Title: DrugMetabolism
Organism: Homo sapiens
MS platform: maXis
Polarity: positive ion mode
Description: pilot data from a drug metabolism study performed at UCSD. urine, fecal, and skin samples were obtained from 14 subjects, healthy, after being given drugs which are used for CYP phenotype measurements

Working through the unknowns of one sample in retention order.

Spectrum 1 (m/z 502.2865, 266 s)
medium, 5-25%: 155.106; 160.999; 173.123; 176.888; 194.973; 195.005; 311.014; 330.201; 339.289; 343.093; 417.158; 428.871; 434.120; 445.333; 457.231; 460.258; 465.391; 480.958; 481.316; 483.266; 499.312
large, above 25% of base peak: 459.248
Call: No confident formula. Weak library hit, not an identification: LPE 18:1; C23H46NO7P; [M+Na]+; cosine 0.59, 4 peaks.

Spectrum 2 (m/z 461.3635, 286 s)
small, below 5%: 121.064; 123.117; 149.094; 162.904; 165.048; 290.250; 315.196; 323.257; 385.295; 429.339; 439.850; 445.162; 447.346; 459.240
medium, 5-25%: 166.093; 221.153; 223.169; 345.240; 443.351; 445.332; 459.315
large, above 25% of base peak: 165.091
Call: Tentative composition C29H49O4+. (p = 0.67).
Structure candidates for C29H48O4 [M+H]+, most likely first: 39% 13'-carboxy-alpha-tocopherol, Cc1c(C)c2c(c(C)c1O)CCC(C)(CCCC(C)CCCC(C)CCCC(C)C(=O)O)O2; 61% something else

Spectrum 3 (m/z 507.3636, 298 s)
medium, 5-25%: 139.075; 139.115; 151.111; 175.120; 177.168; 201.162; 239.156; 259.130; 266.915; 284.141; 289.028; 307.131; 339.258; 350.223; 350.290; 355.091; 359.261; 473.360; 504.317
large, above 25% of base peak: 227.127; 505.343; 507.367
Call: Tentative composition C30H51O6+. This scan alone may not settle the call.

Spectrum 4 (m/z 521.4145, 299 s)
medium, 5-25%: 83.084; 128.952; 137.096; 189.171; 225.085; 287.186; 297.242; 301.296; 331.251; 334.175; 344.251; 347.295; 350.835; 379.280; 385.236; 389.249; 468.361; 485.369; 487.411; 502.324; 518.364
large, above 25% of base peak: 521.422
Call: Tentative composition C32H57O5+. This scan alone may not settle the call.

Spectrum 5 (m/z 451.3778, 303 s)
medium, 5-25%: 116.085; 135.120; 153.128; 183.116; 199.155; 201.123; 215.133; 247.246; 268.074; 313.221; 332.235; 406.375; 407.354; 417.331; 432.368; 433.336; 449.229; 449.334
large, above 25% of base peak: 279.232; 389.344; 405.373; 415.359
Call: Neutral losses: CH2O2 to 405.373. Tentative composition C28H51O4+. Some main peaks are unassigned, so the spectrum may be mixed.

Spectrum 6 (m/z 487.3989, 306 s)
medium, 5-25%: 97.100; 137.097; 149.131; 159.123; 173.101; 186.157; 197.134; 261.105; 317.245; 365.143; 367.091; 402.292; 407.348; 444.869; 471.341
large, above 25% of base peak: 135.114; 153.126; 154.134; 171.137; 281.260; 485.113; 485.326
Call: Tentative composition C28H55O6+. This scan alone may not settle the call. Some main peaks are unassigned, so the spectrum may be mixed.

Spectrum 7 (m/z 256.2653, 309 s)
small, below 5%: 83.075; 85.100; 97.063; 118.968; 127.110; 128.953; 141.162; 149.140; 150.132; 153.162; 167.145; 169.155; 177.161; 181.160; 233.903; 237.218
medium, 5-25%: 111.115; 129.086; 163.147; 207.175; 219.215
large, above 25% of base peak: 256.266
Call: No confident formula. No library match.

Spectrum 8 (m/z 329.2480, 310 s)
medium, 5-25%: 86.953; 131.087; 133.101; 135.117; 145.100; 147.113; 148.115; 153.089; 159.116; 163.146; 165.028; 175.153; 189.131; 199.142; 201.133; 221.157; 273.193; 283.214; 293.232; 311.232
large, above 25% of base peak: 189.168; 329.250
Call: By mass alone: 135.117 C10H15+, 133.101 C10H13+. No confident formula. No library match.

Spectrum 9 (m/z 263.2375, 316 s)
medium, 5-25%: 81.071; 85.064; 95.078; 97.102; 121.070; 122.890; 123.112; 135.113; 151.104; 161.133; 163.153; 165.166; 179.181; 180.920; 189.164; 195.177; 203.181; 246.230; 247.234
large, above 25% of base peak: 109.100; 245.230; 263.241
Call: By mass alone: 97.102 C7H13+, 81.071 C6H9+. No confident formula. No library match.

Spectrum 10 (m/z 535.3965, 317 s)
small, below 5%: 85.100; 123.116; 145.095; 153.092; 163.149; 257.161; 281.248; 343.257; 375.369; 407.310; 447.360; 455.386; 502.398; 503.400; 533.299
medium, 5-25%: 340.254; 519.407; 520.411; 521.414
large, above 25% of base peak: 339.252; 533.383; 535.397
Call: By mass alone: 163.149 C12H19+, 85.100 C6H13+. No confident formula. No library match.

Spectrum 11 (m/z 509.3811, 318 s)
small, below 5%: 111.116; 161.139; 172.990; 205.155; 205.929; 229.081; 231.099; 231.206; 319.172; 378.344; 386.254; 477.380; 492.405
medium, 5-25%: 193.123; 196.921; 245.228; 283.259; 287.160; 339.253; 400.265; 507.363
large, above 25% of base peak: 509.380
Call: Tentative composition C30H53O6+. This scan alone may not settle the call.

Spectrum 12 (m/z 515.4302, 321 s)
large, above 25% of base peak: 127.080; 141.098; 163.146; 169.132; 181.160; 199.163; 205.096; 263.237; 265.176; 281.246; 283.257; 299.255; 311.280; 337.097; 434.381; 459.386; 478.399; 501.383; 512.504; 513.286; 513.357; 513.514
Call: Tentative composition C30H59O6+. This scan alone may not settle the call. Some main peaks are unassigned, so the spectrum may be mixed.

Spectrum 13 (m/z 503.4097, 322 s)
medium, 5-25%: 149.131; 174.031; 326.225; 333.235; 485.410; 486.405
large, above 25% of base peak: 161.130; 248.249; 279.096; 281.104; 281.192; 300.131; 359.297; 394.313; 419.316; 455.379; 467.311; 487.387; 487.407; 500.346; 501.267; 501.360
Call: Tentative composition C32H55O4+. This scan alone may not settle the call.

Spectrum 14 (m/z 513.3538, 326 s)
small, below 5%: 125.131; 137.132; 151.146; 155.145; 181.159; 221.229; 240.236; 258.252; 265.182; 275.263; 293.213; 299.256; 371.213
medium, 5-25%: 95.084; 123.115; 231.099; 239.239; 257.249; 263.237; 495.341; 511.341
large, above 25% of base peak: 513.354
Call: Neutral losses: H2O to 495.341. Tentative composition C32H49O5+. This scan alone may not settle the call. (p = 0.76)

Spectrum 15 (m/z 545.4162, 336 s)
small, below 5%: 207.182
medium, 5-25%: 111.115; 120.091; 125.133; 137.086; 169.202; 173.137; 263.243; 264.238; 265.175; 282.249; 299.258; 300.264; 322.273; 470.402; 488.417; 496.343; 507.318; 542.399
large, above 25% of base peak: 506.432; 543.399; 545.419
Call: Tentative composition C32H58NaO5+. Another ion of the same compound would help confirm this.

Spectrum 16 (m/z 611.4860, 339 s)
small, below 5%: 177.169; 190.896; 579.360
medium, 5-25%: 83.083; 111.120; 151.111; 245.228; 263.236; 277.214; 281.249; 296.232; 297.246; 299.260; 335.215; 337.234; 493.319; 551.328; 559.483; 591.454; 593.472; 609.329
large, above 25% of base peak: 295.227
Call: Tentative composition C36H67O7+. (p = 0.55)

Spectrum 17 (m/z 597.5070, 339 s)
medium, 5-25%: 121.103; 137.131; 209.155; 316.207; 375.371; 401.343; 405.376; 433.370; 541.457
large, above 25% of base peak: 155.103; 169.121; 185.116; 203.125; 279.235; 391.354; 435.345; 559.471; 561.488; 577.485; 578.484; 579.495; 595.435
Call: Neutral losses: H2O to 579.495, 2 H2O to 561.488. Tentative composition C36H69O6+.

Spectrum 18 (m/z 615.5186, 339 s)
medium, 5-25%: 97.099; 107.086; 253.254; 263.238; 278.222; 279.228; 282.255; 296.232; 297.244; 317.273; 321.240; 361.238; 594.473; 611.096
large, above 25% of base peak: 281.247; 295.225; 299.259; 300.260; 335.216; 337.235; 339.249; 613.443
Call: By mass alone: 107.086 C8H11+, 97.099 C7H13+. No confident formula. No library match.

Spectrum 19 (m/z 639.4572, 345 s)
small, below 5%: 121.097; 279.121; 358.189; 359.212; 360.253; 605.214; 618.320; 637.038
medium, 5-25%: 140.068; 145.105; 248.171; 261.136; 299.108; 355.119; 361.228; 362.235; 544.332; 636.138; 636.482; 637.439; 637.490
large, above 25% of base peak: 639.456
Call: Tentative composition C38H64NaO6+. This scan alone may not settle the call.

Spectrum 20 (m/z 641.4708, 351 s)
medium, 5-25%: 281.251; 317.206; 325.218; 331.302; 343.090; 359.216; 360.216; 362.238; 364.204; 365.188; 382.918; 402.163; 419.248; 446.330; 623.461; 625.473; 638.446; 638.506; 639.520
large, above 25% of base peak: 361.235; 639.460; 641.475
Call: Tentative composition C40H65O6+. This scan alone may not settle the call.

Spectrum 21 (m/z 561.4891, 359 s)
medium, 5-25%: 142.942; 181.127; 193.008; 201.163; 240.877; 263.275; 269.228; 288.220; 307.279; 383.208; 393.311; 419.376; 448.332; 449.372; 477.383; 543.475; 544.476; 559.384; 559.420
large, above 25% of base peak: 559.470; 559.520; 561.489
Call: Neutral losses: H2O to 543.475. Tentative composition C36H65O4+. This scan alone may not settle the call.

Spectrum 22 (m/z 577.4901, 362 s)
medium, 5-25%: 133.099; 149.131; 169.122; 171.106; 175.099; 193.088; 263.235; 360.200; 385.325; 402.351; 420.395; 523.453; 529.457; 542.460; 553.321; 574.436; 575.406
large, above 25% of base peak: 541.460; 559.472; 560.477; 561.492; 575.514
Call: Neutral losses: 3 H2O to 523.453. No confident formula. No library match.
